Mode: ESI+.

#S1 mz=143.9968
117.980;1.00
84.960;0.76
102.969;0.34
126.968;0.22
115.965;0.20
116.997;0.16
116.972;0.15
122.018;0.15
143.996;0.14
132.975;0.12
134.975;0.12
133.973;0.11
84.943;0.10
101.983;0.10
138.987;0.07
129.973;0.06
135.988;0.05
Likely inorganic or metal-containing ion. (p = 0.80). Eluted at 10.4 min.

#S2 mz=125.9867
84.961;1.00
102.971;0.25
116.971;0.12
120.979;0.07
Likely calcium adduct ion: CaC3H4NO2+. (p = 0.65). Eluted at 10.4 min.

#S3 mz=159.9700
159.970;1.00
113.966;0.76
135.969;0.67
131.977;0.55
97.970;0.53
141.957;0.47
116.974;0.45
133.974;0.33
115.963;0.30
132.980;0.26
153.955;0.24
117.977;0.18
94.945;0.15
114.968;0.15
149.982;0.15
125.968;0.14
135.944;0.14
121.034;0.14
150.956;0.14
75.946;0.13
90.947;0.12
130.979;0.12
Best ion formula, uncertain: C4H2NO4S+. Eluted at 10.3 min.

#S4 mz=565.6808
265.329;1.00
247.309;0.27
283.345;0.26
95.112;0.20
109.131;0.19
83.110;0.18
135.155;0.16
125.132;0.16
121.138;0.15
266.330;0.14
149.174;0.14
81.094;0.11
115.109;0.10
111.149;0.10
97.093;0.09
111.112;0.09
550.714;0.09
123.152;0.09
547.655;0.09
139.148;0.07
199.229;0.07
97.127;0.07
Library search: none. Formula: undetermined. Low-mass fragments fit 139.148 C10H19+, 125.132 C9H17+. Eluted at 9.9 min.

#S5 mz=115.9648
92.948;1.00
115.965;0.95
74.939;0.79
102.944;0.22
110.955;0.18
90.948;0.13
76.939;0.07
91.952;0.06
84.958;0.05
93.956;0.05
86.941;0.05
Likely inorganic or metal-containing ion. (p = 0.80). Eluted at 10.3 min.

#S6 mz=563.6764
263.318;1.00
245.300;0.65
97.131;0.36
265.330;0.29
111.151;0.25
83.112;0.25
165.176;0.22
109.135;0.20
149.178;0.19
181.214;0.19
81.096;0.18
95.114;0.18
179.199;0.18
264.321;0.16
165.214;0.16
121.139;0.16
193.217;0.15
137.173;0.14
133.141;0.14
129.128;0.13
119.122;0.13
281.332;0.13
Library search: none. Formula: undetermined. Eluted at 9.5 min.

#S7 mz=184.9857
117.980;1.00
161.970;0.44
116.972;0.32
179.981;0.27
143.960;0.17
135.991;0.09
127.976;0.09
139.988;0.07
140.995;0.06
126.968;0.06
Likely inorganic or metal-containing ion. (p = 0.80). Eluted at 10.3 min.

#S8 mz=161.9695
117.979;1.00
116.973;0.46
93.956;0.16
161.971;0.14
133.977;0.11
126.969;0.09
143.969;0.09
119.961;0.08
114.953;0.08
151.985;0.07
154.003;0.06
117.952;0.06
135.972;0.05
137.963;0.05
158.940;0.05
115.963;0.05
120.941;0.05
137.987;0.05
Likely inorganic or metal-containing ion. (p = 0.80). Eluted at 10.3 min.

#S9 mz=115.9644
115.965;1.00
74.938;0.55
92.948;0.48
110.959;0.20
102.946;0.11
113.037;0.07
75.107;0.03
Likely inorganic or metal-containing ion. (p = 0.80). Eluted at 10.2 min.

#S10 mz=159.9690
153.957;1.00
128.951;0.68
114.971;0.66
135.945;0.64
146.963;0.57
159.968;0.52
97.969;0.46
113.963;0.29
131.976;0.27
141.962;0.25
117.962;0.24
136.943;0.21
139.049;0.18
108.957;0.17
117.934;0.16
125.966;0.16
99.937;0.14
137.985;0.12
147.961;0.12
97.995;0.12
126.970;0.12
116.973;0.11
Likely inorganic or metal-containing ion. (p = 0.80). Eluted at 10.4 min.

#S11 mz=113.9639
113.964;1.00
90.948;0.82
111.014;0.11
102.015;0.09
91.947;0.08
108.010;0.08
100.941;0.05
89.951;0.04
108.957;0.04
Likely inorganic or metal-containing ion. (p = 0.80). Eluted at 10.4 min.

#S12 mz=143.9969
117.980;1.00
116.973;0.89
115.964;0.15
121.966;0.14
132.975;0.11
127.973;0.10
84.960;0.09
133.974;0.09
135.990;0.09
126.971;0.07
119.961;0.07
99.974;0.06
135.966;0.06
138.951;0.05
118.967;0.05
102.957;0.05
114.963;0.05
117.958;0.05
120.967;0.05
Likely inorganic or metal-containing ion. (p = 0.80). Eluted at 10.3 min.

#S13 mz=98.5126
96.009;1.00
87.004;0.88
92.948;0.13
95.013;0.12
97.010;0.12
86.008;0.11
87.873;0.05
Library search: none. Formula: undetermined. Eluted at 10.4 min.

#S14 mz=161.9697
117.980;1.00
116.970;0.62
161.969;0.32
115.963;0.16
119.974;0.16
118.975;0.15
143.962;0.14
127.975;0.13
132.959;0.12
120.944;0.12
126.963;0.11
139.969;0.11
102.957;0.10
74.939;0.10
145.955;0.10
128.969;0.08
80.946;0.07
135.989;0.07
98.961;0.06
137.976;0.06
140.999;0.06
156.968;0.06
Likely inorganic or metal-containing ion. (p = 0.80). Eluted at 10.3 min.

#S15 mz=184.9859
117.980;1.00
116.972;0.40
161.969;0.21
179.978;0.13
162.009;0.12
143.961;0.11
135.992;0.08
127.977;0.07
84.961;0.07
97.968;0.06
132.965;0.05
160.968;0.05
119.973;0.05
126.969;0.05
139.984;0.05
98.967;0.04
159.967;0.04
Likely inorganic or metal-containing ion. (p = 0.80). Eluted at 10.4 min.

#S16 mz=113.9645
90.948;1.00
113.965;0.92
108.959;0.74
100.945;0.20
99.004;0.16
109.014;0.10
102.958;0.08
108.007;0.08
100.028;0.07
Likely iron adduct ion: FeC2H4NO+. (p = 0.96). Eluted at 10.3 min.

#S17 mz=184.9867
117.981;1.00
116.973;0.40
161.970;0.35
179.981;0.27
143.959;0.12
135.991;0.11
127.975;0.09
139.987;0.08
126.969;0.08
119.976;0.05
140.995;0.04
Likely inorganic or metal-containing ion. (p = 0.80). Eluted at 10.3 min.

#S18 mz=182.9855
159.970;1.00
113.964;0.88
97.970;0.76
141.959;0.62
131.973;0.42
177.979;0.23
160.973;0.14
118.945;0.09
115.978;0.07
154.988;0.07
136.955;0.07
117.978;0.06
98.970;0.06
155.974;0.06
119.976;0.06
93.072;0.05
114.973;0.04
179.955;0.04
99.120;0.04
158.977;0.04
Likely inorganic or metal-containing ion. (p = 0.80). Eluted at 10.4 min.

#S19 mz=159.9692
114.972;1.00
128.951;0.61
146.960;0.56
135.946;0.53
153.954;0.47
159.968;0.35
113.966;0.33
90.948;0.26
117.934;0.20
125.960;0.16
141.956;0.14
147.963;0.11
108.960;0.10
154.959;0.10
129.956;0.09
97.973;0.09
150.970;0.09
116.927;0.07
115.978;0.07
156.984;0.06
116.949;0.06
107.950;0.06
Likely inorganic or metal-containing ion. (p = 0.80). Eluted at 10.4 min.

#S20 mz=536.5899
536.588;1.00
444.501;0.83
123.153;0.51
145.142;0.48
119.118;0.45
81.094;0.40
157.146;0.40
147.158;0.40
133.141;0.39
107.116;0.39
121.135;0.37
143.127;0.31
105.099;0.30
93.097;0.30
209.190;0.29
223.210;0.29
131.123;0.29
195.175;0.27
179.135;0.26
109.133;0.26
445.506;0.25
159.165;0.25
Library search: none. Formula: undetermined. Low-mass fragments fit 119.118 C5H15N2O+. Eluted at 10.0 min.

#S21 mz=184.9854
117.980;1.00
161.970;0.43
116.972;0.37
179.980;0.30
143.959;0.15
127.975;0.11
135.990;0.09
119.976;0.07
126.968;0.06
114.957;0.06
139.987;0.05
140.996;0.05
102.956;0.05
Likely inorganic or metal-containing ion. (p = 0.80). Eluted at 10.3 min.

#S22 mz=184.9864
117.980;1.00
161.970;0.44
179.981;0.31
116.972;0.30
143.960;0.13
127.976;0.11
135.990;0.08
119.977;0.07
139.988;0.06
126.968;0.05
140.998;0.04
Likely inorganic or metal-containing ion. (p = 0.80). Eluted at 10.3 min.

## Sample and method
Source: Homo sapiens
Instrument: maXis
Run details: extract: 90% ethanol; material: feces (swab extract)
Data set: AMG 500 09202016
Keywords: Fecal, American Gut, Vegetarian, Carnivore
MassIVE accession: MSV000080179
